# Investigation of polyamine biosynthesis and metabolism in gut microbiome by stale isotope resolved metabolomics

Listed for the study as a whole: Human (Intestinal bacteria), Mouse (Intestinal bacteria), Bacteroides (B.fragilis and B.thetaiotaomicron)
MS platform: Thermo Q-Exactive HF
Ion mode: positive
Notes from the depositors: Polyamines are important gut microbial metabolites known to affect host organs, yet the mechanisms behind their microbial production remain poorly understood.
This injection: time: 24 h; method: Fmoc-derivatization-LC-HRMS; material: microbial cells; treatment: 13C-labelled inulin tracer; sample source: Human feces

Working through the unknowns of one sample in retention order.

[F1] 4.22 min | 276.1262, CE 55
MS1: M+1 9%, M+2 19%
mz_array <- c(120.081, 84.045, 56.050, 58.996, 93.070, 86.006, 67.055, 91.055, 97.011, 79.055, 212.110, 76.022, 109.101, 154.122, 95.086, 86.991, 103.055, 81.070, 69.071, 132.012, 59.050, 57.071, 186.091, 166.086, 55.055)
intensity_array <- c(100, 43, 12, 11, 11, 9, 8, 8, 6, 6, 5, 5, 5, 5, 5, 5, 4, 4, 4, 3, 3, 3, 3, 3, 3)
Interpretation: Tentative composition C12H22NO4S+. Estimated probability 0.69.
Candidates for C12H21NO4S [M+H]+, with the chance of each: 2-(7-carboxyheptyl)-1,3-thiazolidine-4-carboxylic acid, O=C(O)CCCCCCCC1NC(C(=O)O)CS1 (40%); none of these (60%)

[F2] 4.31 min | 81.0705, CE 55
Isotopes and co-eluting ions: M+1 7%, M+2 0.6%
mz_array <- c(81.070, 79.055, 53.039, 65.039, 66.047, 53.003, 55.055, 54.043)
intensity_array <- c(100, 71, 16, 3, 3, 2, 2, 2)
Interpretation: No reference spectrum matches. No formula scored well. Mass differences fit C2H4 to 53.039. Low-mass fragments fit 79.055 C6H7+.

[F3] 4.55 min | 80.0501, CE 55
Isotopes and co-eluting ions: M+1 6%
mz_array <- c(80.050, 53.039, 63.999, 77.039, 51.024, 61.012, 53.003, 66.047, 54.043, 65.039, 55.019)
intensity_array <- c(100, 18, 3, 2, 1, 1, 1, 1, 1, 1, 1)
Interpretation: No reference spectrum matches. No formula scored well. Mass differences fit HCN to 53.039.
